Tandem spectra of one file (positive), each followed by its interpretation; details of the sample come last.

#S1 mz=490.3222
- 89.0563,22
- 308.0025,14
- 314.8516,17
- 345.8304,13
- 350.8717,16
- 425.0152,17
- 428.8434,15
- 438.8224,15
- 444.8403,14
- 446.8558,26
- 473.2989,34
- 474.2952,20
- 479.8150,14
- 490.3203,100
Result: Best ion formula, uncertain: C21H48NO11+. A better scan would help confirm this. Some main peaks are unassigned, so the spectrum may be mixed. tR 179 s.

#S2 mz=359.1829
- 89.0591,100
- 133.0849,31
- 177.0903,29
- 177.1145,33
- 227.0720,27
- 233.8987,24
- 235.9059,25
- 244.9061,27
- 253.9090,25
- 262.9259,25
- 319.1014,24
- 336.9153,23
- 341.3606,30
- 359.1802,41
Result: Fragments with one fitting formula: 89.0591 C4H9O2+. tR 188 s.

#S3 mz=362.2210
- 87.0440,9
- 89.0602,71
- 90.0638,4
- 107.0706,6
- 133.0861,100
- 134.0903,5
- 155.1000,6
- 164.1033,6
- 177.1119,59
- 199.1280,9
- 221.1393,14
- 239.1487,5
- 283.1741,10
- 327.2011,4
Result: Fragments with one fitting formula: 89.0602 C4H9O2+, 87.0440 C4H7O2+. tR 189 s.

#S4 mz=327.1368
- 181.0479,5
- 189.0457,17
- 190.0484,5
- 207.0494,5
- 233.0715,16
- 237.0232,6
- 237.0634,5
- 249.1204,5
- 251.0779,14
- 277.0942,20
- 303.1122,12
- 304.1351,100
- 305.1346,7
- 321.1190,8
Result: Reads as metal adduct ion. (p = 0.56). tR 173 s.

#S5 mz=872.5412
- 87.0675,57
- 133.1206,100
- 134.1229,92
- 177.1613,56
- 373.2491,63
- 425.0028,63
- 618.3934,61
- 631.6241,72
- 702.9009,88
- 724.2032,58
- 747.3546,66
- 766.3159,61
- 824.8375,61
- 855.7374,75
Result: Best ion formula, uncertain: C38H82NO20+. A better scan would help confirm this. tR 200 s.

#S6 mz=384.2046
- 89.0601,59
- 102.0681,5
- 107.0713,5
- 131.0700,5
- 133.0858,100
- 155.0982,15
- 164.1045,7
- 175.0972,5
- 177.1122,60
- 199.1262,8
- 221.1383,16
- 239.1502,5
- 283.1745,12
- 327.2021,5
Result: Best ion formula, uncertain: C19H30NO7+. The call may need more than this one scan. (p = 0.53). tR 192 s.
Peak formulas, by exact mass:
- 89.0601: C4H9O2+
- 107.0713: C4H11O3+
- 131.0700: C6H11O3+
- 133.0858: C6H13O3+
- 175.0972: C8H15O4+
- 177.1122: C8H17O4+
- 221.1383: C10H21O5+
- 239.1502: C10H23O6+

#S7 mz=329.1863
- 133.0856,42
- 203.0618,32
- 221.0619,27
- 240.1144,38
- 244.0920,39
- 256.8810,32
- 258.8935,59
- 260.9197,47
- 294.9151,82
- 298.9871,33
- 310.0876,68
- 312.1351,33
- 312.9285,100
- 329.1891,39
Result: Best ion formula, uncertain: C19H25N2O3+. A better scan would help confirm this. Some main peaks are unassigned, so the spectrum may be mixed. tR 183 s.

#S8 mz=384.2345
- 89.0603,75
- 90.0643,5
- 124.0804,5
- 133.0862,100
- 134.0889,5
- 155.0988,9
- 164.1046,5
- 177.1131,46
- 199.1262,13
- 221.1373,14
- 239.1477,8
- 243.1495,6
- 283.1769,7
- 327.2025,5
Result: Ion C18H35NNaO6+, likely [M+Na]+ of C18H35NO6; structure open. Another ion of the same compound would help confirm this. (p = 0.70). tR 193 s.
Peak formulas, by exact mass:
- 89.0603: C4H9O2+
- 133.0862: C6H13O3+
- 164.1046: C8H15NNaO+
- 177.1131: C8H17O4+
- 221.1373: C10H21O5+
- 239.1477: C10H23O6+

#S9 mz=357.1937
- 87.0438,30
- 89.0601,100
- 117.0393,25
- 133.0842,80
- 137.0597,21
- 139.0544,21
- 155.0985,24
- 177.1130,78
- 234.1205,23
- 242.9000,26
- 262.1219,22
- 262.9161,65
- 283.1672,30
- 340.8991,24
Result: Fragments with one fitting formula: 89.0601 C4H9O2+, 87.0438 C4H7O2+. tR 210 s.

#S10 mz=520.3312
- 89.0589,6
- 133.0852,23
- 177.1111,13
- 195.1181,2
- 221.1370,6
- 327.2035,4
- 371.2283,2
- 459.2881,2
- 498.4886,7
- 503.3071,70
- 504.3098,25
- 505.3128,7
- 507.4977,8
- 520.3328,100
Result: Likely undecaethylene glycol, OCCOCCOCCOCCOCCOCCOCCOCCOCCOCCOCCO (C22H46O12, [M+NH4]+). Likely class: Organooxygen compounds. (p = 0.83). tR 168 s.
Candidates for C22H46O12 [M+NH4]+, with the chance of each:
- 83% undecaethylene glycol, OCCOCCOCCOCCOCCOCCOCCOCCOCCOCCOCCO
- 17% not listed
Peak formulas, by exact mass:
- 89.0589: C4H9O2+ (*CCOCCO)
- 133.0852: C6H13O3+ (*CCOCCOCCO)
- 177.1111: C8H17O4+ (*CCOCCOCCOCCO)
- 221.1370: C10H21O5+ (*CCOCCOCCOCCOCCO)
- 327.2035: C14H31O8+ (*OCCOCCOCCOCCOCCOCCOCCO)
- 503.3071: C22H47O12+
- 520.3328: precursor

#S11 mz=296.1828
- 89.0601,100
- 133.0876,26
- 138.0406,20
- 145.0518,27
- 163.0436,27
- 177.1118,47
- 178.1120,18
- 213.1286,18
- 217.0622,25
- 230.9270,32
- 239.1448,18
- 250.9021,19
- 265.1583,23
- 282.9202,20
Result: Best ion formula, uncertain: C16H26NO4+. A better scan would help confirm this. Some main peaks are unassigned, so the spectrum may be mixed. tR 178 s.

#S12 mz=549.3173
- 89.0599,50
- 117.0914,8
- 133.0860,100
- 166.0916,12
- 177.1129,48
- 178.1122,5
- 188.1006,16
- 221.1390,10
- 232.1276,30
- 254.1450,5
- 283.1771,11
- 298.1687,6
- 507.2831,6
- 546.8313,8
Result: Best ion formula, uncertain: C23H49O14+. A better scan would help confirm this. (p = 0.68). tR 212 s.
Candidates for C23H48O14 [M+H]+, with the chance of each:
- 25% OCCOCCOCCOCCOCCOC(CO)(CO)OCCOCCOCCOCCOCCO
- 75% not listed
Peak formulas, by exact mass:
- 89.0599: C4H9O2+
- 117.0914: C6H13O2+
- 133.0860: C6H13O3+
- 177.1129: C8H17O4+
- 221.1390: C10H21O5+
- 283.1771: C12H27O7+

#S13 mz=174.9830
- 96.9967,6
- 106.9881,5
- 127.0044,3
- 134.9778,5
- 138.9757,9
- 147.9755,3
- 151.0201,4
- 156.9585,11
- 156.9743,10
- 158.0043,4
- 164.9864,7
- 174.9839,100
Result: Reads as inorganic or metal-containing ion. A better scan would help confirm this. (p = 0.78). tR 192 s.

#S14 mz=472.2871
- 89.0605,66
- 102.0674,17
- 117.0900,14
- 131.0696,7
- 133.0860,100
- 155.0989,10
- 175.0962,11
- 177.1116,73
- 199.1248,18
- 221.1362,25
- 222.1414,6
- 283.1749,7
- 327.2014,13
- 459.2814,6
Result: Fragments with one fitting formula: 89.0605 C4H9O2+. tR 205 s.

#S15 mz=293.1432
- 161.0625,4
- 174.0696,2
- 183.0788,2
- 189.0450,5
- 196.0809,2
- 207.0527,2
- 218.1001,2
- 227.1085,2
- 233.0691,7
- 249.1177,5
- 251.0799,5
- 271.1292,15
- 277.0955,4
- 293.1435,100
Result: Probably not a sample metabolite as such: calcium adduct ion, CaC15H25O3+. (p = 0.55). tR 173 s.

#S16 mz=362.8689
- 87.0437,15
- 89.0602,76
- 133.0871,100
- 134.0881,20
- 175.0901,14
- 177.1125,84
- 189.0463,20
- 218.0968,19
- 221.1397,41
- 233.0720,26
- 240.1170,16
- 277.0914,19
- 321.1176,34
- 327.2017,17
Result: Fragments with one fitting formula: 89.0602 C4H9O2+, 87.0437 C4H7O2+. tR 210 s.

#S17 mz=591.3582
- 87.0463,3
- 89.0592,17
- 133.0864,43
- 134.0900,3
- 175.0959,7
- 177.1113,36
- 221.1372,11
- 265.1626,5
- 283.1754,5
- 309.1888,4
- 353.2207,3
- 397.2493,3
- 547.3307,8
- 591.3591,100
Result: Likely HO-PEG13-OH, OCCOCCOCCOCCOCCOCCOCCOCCOCCOCCOCCOCCOCCO (C26H54O14, [M+H]+). (p = 0.89). tR 177 s.
Candidates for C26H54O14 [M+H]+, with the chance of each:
- 89% HO-PEG13-OH, OCCOCCOCCOCCOCCOCCOCCOCCOCCOCCOCCOCCOCCO
- 11% not listed
Peak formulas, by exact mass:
- 89.0592: C4H9O2+ (*CCOCCO)
- 133.0864: C6H13O3+ (*CCOCCOCCO)
- 175.0959: C8H15O4+
- 177.1113: C8H17O4+ (*CCOCCOCCOCCO)
- 221.1372: C10H21O5+ (*CCOCCOCCOCCOCCO)
- 265.1626: C12H25O6+ (*CCOCCOCCOCCOCCOCCO)
- 283.1754: C12H27O7+ (*OCCOCCOCCOCCOCCOCCO)
- 353.2207: C16H33O8+ (*CCOCCOCCOCCOCCOCCOCCOCCO)
- 547.3307: C24H51O13+
- 591.3591: precursor

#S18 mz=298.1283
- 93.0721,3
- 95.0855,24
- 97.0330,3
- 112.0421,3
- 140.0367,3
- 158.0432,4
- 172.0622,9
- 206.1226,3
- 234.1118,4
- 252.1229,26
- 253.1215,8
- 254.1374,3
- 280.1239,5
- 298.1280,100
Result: Best ion formula, uncertain: C14H20NO6+. (p = 0.51). tR 197 s.
Peak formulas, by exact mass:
- 95.0855: C7H11+
- 158.0432: C6H8NO4+
- 172.0622: C7H10NO4+
- 234.1118: C13H16NO3+
- 252.1229: C13H18NO4+
- 254.1374: C13H20NO4+
- 298.1280: precursor

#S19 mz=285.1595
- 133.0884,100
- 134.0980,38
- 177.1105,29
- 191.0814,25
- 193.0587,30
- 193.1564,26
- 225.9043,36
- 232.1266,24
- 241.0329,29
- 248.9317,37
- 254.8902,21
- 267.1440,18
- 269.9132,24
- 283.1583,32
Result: Ion C17H21N2O2+, likely [M+H]+ of C17H20N2O2; structure open. Some main peaks are unassigned, so the spectrum may be mixed. tR 173 s.

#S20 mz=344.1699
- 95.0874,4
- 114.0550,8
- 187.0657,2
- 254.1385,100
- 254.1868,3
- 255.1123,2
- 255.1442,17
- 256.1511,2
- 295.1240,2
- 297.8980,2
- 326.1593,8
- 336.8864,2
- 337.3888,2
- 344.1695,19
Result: Candidate ion formulas, none certain: C15H27N3O4P+, score 0.09. tR 179 s.

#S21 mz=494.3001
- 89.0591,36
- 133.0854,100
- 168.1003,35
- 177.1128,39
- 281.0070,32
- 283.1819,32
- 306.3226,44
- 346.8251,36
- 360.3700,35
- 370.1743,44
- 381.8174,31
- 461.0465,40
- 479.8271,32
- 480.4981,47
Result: Fragments with one fitting formula: 89.0591 C4H9O2+. tR 209 s.

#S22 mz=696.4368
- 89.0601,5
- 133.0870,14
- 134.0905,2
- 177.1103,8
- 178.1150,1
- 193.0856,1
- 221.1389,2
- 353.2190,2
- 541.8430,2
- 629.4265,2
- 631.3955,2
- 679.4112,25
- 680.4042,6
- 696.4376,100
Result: Best ion formula, uncertain: C30H66NO16+. Likely class: Organooxygen compounds. (p = 0.75). tR 186 s.
Peak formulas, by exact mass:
- 89.0601: C4H9O2+
- 133.0870: C6H13O3+
- 177.1103: C8H17O4+
- 193.0856: C11H13O3+
- 221.1389: C10H21O5+
- 353.2190: C16H33O8+
- 631.3955: C29H59O14+
- 679.4112: C30H63O16+
- 680.4042: C29H62NO16+
- 696.4376: precursor

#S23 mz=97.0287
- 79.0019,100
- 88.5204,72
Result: Best ion formula, uncertain: C5H5O2+. A better scan would help confirm this. tR 180 s.

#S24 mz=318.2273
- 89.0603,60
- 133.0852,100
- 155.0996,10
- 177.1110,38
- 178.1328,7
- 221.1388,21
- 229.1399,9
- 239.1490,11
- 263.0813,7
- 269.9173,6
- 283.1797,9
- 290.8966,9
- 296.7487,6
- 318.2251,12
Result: Fragments with one fitting formula: 89.0603 C4H9O2+. Candidate ion formulas, none certain: C16H32NO5+, score 0.50. tR 180 s.

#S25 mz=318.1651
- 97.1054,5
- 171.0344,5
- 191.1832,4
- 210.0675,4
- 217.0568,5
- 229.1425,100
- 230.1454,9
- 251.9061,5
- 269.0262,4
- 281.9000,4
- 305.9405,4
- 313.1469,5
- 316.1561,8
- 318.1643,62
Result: Best ion formula, uncertain: C16H25NNaO4+. Another ion of the same compound would help confirm this. (p = 0.74). tR 178 s.

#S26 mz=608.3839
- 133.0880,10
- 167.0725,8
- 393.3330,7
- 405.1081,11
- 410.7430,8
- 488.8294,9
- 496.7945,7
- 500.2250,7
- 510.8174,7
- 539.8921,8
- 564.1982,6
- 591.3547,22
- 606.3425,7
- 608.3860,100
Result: Best ion formula, uncertain: C26H58NO14+. A better scan would help confirm this. tR 179 s.

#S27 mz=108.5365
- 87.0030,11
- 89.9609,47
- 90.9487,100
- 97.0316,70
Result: Reads as inorganic or metal-containing ion. (p = 0.80). tR 191 s.

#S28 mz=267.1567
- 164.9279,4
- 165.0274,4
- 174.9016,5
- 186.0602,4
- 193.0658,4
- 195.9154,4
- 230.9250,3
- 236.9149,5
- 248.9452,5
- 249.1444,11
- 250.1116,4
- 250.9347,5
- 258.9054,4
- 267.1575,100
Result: Composition C13H24NaO4+; not identified further. A better scan would help confirm this. tR 176 s.

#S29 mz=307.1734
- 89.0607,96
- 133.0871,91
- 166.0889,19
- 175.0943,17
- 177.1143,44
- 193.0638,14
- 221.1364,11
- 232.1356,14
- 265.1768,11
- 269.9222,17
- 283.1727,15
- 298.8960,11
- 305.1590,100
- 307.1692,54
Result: Fragments with one fitting formula: 89.0607 C4H9O2+. Candidate ion formulas, none certain: C14H27O7+, score 0.16. tR 177 s.

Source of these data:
Organism or sample type: Homo sapiens
Instrument: maXis
Run details: material: facial skin swab; method: C18 reverse phase, ESI positive, maXis; extract: ethanol-water 1:1; clinical group: healthy
Dataset: Shiseido skin samples
